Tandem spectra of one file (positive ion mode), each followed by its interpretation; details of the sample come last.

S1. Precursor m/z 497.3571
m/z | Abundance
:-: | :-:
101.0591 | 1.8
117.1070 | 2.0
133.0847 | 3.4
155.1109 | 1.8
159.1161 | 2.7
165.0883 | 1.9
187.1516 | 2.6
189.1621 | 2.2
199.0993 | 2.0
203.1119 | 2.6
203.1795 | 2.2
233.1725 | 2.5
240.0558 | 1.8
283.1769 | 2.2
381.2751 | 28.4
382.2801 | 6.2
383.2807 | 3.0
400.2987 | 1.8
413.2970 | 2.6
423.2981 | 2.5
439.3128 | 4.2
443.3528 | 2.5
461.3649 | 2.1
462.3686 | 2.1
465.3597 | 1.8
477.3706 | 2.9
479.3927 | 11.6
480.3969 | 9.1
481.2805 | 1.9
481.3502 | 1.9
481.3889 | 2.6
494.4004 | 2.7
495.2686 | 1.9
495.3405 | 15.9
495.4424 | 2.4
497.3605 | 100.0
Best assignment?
Fragments with one fitting formula: 159.1161 C12H15+. RT = 467 s

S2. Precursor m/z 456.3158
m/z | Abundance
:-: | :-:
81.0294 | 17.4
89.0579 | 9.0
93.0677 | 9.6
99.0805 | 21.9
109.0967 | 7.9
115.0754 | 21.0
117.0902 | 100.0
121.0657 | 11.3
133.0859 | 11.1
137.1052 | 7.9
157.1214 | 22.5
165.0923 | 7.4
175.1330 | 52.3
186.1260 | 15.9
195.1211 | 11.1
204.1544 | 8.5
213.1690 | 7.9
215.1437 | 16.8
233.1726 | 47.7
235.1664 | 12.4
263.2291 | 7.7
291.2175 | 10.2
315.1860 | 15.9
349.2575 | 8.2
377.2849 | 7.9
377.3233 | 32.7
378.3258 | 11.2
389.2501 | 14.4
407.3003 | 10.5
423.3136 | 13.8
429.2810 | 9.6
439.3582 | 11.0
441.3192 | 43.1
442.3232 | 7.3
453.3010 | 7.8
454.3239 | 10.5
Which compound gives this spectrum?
Fragments with one fitting formula: 121.0657 C8H9O+. Ranked ion formulas (unconfirmed): C25H46NO4S+ (score 0.11, explains 78%). RT = 398 s

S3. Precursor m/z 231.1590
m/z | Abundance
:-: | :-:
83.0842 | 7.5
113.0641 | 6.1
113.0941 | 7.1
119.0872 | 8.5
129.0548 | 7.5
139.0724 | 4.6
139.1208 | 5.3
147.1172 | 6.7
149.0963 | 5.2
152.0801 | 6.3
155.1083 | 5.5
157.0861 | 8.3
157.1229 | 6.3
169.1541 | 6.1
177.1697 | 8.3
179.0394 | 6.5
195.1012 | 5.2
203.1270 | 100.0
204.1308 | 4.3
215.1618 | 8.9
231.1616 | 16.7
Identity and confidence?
Ion formula probably C12H23O4+. RT = 325 s.
Structure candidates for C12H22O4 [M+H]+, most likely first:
- Diethyl suberate, CCOC(=O)CCCCCCC(=O)OCC: 0.34
- diethyl 2-(3-methylbutyl)propanedioate, CCOC(=O)C(CCC(C)C)C(=O)OCC: 0.05
- not listed: 0.61
Assigned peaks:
- 203.1270 = C10H19O4+
- 157.1229 = C9H17O2+
- 157.0861 = C8H13O3+
- 149.0963 = C10H13O+
- 147.1172 = C11H15+
- 129.0548 = C6H9O3+
- 83.0842 = C6H11+

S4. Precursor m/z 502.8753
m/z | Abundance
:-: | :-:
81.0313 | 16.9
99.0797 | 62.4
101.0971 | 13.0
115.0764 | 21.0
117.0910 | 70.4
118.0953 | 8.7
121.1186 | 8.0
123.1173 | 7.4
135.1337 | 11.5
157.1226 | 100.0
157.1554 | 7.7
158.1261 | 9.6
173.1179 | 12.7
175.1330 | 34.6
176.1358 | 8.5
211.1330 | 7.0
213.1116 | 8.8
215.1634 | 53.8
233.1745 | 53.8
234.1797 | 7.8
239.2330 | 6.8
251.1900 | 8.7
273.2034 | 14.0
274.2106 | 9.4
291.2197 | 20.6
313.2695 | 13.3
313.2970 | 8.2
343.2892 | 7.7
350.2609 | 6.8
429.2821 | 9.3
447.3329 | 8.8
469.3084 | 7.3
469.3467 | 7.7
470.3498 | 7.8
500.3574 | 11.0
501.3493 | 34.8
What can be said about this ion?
Fragments with one fitting formula: 157.1226 C9H17O2+, 123.1173 C9H15+, 115.0764 C6H11O2+, 101.0971 C6H13O+. RT = 479 s

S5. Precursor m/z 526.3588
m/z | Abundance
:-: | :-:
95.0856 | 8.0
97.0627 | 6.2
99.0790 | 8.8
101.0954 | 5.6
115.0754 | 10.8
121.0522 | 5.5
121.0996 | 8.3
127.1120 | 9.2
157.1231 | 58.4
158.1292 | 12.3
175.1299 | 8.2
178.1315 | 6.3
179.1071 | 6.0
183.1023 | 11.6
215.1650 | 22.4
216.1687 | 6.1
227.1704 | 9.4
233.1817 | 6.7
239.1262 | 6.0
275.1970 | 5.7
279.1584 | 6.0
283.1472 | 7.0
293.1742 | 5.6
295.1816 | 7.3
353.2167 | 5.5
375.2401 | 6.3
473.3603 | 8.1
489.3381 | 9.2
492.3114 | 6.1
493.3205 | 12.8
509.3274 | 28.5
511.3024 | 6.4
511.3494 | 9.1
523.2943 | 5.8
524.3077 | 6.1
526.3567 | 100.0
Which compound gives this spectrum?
The ion is C25H52NO10+. This scan alone may not settle the call. RT = 314 s.
Assigned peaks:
- 526.3567 = C25H52NO10+ precursor
- 509.3274 = C25H49O10+
- 353.2167 = C16H33O8+
- 279.1584 = C16H23O4+
- 239.1262 = C13H19O4+
- 215.1650 = C12H23O3+
- 183.1023 = C10H15O3+
- 179.1071 = C11H15O2+
- 157.1231 = C9H17O2+
- 127.1120 = C8H15O+
- 115.0754 = C6H11O2+
- 101.0954 = C6H13O+
- 99.0790 = C6H11O+
- 95.0856 = C7H11+

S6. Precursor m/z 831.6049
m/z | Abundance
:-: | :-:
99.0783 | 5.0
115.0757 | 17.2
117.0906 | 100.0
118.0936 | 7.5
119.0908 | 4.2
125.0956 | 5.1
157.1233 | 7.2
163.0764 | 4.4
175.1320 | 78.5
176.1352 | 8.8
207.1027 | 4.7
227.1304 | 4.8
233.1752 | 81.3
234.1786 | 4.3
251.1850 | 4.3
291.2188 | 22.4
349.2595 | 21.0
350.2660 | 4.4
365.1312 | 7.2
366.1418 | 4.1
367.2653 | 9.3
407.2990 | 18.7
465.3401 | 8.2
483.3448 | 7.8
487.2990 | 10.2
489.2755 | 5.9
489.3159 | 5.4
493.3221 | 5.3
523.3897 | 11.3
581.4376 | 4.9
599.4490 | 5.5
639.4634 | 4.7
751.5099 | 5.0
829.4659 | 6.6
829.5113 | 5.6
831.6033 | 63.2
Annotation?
Likely CC(O)COC(C)COC(C)COC(C)COC(C)COC(C)COC(C)COC(C)COC(C)COC(C)COC(C)COC(C)COC(C)COC(C)CO (C42H86O15, [M+H]+). Likely class: Organooxygen compounds. RT = 381 s.
Structure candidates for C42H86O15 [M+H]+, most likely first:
- CC(O)COC(C)COC(C)COC(C)COC(C)COC(C)COC(C)COC(C)COC(C)COC(C)COC(C)COC(C)COC(C)COC(C)CO: 0.74
- not listed: 0.26
Assigned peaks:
- 831.6033 = C42H87O15+ precursor
- 639.4634 = C33H67O11+
- 465.3401 = C24H49O8+
- 407.2990 = C21H43O7+
- 367.2653 = C25H35O2+
- 349.2595 = C18H37O6+
- 251.1850 = C12H27O5+
- 233.1752 = C12H25O4+
- 207.1027 = C12H15O3+
- 175.1320 = C9H19O3+
- 125.0956 = C8H13O+
- 117.0906 = C6H13O2+
- 115.0757 = C6H11O2+

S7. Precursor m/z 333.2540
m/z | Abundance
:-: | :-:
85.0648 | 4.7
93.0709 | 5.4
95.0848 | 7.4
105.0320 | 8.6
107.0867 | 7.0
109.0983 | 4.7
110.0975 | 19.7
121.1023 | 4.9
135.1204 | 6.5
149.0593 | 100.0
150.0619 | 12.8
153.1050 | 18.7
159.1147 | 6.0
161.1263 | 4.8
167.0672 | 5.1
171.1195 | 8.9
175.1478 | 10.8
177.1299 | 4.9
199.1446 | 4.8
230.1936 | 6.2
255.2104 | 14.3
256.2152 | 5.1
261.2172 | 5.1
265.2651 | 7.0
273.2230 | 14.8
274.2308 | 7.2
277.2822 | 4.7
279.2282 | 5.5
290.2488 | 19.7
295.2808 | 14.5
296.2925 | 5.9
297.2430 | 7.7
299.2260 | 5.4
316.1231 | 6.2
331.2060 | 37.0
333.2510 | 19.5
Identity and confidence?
Ion formula probably C20H33N2O2+. RT = 319 s.
Assigned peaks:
- 333.2510 = C20H33N2O2+ precursor
- 290.2488 = C19H32NO+
- 255.2104 = C19H27+
- 199.1446 = C10H19N2O2+
- 175.1478 = C13H19+
- 149.0593 = C9H9O2+
- 105.0320 = C7H5O+
- 95.0848 = C7H11+
- 93.0709 = C7H9+
- 85.0648 = C5H9O+

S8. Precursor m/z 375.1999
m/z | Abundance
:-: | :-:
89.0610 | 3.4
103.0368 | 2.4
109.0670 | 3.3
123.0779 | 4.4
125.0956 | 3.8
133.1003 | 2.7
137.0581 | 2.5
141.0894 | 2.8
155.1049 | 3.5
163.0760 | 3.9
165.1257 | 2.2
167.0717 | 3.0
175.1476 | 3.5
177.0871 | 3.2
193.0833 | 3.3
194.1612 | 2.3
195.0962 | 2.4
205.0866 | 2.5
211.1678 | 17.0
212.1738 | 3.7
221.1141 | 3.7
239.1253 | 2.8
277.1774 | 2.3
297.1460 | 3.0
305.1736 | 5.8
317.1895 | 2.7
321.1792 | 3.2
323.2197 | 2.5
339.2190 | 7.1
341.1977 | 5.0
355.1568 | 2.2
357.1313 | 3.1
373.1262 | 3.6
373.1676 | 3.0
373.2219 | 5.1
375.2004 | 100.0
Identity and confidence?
Ion formula probably C16H32NaO8+. This ion alone may not settle the call. RT = 199 s

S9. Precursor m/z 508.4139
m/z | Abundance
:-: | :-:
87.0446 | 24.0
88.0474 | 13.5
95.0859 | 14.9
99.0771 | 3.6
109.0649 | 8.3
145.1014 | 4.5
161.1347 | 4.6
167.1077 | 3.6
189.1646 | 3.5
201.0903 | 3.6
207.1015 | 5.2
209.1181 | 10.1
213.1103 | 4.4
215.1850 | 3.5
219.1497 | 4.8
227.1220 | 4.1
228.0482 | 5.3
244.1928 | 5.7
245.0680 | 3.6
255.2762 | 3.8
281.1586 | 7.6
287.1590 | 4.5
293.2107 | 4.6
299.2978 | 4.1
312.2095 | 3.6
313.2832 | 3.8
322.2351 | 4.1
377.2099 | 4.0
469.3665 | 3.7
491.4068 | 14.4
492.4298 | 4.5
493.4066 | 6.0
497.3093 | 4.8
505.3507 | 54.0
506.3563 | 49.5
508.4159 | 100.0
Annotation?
Fragments with one fitting formula: 145.1014 C11H13+, 95.0859 C7H11+, 87.0446 C4H7O2+. RT = 507 s

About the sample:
Source given for the study: Homo sapiens
Acquired on: maXis
Preparation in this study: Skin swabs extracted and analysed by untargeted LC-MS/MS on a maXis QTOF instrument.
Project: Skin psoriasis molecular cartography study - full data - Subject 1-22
